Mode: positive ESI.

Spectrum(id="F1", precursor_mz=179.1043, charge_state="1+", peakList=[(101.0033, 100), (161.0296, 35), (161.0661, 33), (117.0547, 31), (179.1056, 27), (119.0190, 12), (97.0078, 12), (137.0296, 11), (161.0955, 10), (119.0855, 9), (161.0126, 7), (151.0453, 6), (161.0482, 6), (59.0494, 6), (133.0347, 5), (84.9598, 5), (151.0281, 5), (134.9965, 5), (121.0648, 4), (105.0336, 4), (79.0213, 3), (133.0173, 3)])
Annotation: Ion formula C9H16NaO2+; adduct and structure open. Another ion of the same compound would help confirm this. Much of the strong signal is not assigned to this ion. It comes off at 154 s.

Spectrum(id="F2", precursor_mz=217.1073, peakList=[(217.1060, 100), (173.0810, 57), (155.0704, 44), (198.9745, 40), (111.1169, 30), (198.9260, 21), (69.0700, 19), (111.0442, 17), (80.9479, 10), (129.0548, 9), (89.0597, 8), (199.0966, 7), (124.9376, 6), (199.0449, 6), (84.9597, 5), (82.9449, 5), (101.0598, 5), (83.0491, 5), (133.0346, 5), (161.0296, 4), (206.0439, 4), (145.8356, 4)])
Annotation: C10H17O5+; most likely C10H16O5 as [M+H]+. No structure assigned. It comes off at 159 s.
Structure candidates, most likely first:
Lactone G (AA-DEG), O=C1CCCCC(=O)OCCOCCO1 as [M+H]+ (0.48)
bis(2-hydroxyethyl) hexanedioate, O=C(CCCCC(=O)OCCO)OCCO as [M+H-H2O]+ (0.08)
something else (0.44)
Annotated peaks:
69.0700: C5H9+ loss of C5H8O5
83.0491: C5H7O+ loss of C5H10O4
89.0597: C4H9O2+ loss of C6H8O3
101.0598: C5H9O2+ loss of C5H8O3
111.0442: C6H7O2+ loss of C4H10O3
111.1169: C8H15+ loss of C2H2O5
129.0548: C6H9O3+ loss of C4H8O2
155.0704: C8H11O3+ loss of C2H6O2
173.0810: C8H13O4+ loss of C2H4O
199.0966: C10H15O4+ loss of H2O
217.1060: C10H17O5+ precursor

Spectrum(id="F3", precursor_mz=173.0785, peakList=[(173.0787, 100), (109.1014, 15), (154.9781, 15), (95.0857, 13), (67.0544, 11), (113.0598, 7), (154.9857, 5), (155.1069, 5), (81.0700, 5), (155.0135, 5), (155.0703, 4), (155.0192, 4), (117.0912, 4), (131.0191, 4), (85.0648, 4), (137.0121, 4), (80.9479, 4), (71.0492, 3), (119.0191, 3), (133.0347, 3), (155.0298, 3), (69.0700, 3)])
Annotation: C6H14NaO4+; most likely C6H14O4 as [M+Na]+. No structure assigned. It comes off at 157 s.

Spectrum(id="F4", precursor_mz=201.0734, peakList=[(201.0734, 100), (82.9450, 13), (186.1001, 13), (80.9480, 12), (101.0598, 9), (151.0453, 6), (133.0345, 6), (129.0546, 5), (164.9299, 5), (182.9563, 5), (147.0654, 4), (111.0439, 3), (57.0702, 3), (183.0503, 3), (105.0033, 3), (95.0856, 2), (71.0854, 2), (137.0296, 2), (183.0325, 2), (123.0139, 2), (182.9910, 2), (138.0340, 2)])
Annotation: Small ions: 147.0654 C6H11O4+, 129.0546 C6H9O3+, 101.0598 C5H9O2+, 71.0854 C5H11+, 57.0702 C4H9+. No confident formula. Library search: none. It comes off at 154 s.

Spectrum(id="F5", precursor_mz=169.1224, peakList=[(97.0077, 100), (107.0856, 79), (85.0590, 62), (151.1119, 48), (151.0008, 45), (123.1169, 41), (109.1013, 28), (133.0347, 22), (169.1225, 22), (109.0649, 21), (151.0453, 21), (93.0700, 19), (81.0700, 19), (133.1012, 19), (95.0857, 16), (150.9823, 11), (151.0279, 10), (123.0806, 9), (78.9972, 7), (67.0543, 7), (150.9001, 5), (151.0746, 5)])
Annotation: C10H17O2+; most likely C10H16O2 as [M+H]+. No structure assigned. It comes off at 159 s.
Annotated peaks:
67.0543: C5H7+ loss of C5H10O2
81.0700: C6H9+ loss of C4H8O2
93.0700: C7H9+ loss of C3H8O2
95.0857: C7H11+ loss of C3H6O2
107.0856: C8H11+ loss of C2H6O2
109.0649: C7H9O+ loss of C3H8O
109.1013: C8H13+ loss of C2H4O2
123.0806: C8H11O+ loss of C2H6O
123.1169: C9H15+ loss of CH2O2
133.1012: C10H13+ loss of 2 H2O
151.1119: C10H15O+ loss of H2O
169.1225: C10H17O2+ precursor

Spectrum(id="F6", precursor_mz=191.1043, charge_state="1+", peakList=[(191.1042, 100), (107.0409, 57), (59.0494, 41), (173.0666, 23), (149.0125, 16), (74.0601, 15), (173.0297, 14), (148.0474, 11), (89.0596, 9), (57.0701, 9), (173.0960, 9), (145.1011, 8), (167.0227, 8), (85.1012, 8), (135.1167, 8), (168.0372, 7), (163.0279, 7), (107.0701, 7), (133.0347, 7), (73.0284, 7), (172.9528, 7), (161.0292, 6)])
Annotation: Ion formula probably C10H16NaO2+. This scan alone may not settle the call. It comes off at 155 s.

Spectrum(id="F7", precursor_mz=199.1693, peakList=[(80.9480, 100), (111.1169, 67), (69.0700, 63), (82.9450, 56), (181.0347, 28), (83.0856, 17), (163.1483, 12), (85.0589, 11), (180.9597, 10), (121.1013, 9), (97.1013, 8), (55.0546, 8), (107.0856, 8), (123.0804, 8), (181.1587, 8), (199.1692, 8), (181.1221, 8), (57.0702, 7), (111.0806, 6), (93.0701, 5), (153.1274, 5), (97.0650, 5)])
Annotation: Ion formula C12H23O2+; adduct and structure open. It comes off at 161 s.

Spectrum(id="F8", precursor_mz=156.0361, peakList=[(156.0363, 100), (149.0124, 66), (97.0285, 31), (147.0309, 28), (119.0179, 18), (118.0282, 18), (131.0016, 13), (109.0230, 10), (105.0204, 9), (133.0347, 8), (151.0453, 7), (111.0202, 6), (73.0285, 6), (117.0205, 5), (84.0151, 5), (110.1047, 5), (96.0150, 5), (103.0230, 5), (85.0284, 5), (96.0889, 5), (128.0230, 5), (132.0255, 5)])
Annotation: No confident formula. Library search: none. It comes off at 159 s.

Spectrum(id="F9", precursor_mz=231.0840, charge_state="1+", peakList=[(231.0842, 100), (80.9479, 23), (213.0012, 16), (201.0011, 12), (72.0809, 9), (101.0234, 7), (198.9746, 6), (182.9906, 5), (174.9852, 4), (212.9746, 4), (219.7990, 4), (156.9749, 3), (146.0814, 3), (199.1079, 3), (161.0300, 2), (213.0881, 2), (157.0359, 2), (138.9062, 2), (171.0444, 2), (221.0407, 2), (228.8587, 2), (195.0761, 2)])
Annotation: Ion formula probably C8H16NaO6+. This spectrum alone may not be enough to confirm it. It comes off at 161 s.

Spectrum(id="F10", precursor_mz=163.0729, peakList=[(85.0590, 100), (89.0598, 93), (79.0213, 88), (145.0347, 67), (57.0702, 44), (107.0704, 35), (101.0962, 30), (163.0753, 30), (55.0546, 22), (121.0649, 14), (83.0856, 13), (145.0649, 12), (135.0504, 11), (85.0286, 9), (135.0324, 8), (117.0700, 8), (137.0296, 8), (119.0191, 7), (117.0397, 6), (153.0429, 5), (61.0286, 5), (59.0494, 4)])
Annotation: C10H11O2+; most likely C10H10O2 as [M+H]+. No structure assigned. It comes off at 158 s.

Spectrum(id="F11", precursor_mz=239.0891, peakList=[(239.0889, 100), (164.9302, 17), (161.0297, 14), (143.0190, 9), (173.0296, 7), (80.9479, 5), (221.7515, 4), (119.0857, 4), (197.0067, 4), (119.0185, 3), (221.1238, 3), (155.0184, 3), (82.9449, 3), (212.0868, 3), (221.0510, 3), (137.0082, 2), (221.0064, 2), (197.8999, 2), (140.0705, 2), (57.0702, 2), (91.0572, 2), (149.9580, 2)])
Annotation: Ion formula probably C10H16NaO5+. Another ion of the same compound would help confirm this. It comes off at 162 s.

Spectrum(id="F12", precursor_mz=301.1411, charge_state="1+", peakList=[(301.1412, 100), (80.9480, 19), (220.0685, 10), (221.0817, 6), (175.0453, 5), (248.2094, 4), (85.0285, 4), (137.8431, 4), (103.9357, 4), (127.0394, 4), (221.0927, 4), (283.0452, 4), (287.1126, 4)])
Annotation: Ion formula C16H22NaO4+; adduct and structure open. Another ion of the same compound would help confirm this. It comes off at 159 s.

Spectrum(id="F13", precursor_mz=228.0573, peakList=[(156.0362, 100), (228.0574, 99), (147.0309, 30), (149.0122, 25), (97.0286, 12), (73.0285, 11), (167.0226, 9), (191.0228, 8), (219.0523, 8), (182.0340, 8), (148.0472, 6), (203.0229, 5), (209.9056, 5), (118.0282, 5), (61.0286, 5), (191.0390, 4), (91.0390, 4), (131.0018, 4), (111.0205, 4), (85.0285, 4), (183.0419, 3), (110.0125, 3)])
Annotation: Small ions: 73.0285 C3H5O2+. No confident formula. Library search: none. It comes off at 156 s.

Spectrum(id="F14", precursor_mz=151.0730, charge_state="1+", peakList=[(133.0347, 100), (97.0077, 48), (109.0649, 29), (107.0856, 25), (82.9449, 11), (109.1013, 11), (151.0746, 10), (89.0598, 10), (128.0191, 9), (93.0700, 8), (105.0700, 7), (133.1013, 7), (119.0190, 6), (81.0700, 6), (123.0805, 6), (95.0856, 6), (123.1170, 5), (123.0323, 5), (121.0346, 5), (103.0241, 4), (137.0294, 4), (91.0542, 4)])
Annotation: Small ions: 109.0649 C7H9O+, 95.0856 C7H11+, 89.0598 C4H9O2+, 81.0700 C6H9+. No confident formula. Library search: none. It comes off at 153 s.

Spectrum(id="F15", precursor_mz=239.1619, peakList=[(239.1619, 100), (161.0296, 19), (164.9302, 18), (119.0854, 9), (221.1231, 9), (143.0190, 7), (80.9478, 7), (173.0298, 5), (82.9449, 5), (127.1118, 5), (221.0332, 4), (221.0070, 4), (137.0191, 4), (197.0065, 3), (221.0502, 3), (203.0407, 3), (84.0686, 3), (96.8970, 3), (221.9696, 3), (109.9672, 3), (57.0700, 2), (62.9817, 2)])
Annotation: Ion formula probably C12H24NaO3+. Another ion of the same compound would help confirm this. It comes off at 155 s.

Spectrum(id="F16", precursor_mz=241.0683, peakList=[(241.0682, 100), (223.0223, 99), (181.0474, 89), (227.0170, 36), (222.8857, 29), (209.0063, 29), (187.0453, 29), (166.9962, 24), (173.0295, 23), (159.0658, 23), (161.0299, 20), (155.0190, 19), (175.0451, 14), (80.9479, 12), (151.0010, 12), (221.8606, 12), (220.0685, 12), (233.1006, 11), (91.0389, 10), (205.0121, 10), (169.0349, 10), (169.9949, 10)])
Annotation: Ion formula C9H14NaO6+; adduct and structure open. It comes off at 157 s.

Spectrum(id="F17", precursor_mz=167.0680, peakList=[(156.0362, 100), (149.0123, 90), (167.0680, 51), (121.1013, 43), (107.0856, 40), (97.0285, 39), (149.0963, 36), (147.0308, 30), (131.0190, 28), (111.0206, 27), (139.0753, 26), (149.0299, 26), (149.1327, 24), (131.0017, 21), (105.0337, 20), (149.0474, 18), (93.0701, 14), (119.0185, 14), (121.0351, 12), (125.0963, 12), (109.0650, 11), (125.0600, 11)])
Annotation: Small ions: 125.0600 C7H9O2+, 97.0285 C5H5O2+. No confident formula. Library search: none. It comes off at 160 s.

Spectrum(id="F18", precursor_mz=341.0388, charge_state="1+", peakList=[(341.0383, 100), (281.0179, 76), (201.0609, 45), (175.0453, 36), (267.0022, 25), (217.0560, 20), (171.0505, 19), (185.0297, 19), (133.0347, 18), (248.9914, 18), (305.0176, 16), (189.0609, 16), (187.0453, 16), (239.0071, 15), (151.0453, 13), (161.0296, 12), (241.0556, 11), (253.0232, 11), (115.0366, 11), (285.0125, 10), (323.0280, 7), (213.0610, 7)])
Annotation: Mass differences fit 2 H2O to 305.0176, C2H4O2 to 281.0179. No confident formula. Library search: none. It comes off at 156 s.

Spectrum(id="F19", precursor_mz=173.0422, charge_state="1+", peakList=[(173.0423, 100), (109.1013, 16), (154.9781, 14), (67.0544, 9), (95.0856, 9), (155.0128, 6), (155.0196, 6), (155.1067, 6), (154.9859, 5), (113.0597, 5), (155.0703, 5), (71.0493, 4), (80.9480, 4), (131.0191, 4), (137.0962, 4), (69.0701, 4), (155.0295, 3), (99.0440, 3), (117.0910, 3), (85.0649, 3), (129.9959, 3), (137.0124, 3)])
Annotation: Small ions: 71.0493 C4H7O+. No confident formula. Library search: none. It comes off at 156 s.

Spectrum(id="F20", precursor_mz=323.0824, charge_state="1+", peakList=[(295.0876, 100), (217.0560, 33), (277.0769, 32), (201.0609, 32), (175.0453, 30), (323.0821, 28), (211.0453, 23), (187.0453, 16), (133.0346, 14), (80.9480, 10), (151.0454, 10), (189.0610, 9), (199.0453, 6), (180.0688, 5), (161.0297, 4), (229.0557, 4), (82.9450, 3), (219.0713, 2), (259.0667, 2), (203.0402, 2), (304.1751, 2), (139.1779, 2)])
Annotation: Mass differences fit CO to 295.0876, CH2O2 to 277.0769. No confident formula. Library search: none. It comes off at 153 s.

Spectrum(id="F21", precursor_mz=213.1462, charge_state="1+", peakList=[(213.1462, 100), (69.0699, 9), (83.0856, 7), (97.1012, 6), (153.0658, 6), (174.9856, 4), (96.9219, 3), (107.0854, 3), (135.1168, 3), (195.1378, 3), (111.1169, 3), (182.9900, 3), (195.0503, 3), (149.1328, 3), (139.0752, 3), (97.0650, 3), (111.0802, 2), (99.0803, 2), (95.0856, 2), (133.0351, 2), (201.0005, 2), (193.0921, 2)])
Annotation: Ion formula C10H22NaO3+; adduct and structure open. Another ion of the same compound would help confirm this. It comes off at 160 s.

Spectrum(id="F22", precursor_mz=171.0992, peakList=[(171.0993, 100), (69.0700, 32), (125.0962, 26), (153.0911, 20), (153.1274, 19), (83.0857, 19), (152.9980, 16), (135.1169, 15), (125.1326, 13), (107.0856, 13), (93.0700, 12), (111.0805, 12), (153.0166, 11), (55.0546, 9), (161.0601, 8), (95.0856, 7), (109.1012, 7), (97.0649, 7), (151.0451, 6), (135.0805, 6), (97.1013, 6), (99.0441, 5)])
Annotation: Small ions: 99.0441 C5H7O2+, 97.0649 C6H9O+. No confident formula. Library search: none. It comes off at 153 s.

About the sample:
Listed for the study as a whole: Synechococcus, environmental samples
Mass spectrometer: Q Exactive HF
Preparation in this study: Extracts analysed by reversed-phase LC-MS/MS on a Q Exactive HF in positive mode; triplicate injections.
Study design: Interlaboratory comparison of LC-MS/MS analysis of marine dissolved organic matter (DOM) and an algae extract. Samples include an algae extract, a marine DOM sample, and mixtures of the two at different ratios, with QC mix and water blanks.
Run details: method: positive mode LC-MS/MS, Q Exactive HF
Dataset: DOM Interlab-LCMS 2021 - Lab24
Accession: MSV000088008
